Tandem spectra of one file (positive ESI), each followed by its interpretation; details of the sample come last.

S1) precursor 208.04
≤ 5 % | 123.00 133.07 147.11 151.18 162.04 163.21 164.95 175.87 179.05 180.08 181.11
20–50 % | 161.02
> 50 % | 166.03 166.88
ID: Likely inorganic or metal-containing ion. This scan alone may not settle the call. (p = 0.74). Elutes at 15.1 min.

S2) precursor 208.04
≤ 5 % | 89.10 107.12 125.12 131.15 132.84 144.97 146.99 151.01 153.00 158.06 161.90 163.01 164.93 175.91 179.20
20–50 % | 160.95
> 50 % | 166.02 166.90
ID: Likely inorganic or metal-containing ion. This scan alone may not settle the call. (p = 0.78). Elutes at 15.0 min.

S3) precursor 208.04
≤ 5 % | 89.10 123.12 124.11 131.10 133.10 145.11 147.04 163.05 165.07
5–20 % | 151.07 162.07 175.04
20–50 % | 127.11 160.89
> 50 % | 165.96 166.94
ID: Likely inorganic or metal-containing ion. This scan alone may not settle the call. (p = 0.78). Elutes at 15.2 min.

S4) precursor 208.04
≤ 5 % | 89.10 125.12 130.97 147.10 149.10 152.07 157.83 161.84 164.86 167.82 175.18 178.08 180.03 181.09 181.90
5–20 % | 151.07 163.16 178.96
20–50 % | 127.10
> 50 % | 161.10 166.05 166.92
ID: Likely inorganic or metal-containing ion. This scan alone may not settle the call. (p = 0.78). Elutes at 15.0 min.

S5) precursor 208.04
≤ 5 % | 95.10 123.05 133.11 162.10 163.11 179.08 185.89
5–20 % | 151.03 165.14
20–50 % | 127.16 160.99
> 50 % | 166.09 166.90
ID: Likely inorganic or metal-containing ion. This scan alone may not settle the call. (p = 0.78). Elutes at 15.1 min.

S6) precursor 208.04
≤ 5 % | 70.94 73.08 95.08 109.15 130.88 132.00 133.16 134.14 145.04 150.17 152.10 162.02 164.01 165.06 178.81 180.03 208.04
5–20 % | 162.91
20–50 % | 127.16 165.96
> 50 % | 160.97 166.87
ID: Likely inorganic or metal-containing ion. (p = 0.80). Elutes at 15.0 min.

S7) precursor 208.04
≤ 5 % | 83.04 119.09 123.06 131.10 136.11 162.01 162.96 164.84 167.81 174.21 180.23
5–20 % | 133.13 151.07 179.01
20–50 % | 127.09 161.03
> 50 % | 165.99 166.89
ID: Likely inorganic or metal-containing ion. This scan alone may not settle the call. (p = 0.78). Elutes at 15.1 min.

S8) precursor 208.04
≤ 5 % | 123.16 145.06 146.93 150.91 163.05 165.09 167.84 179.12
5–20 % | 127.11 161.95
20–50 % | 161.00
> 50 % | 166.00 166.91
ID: Likely inorganic or metal-containing ion. This scan alone may not settle the call. (p = 0.78). Elutes at 15.1 min.

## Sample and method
Source: Thalassiosira pseudonana
MS platform: Thermo Scientific LTQ FT Ultra
Extract: 90:10 water:acetonitrile
Method: reverse phase LC, LTQ FT Ultra, ESI positive
Project: MetaboLights MTBLS144 - GNPS Dissolved organic matter produced by Thalassiosira pseudonana
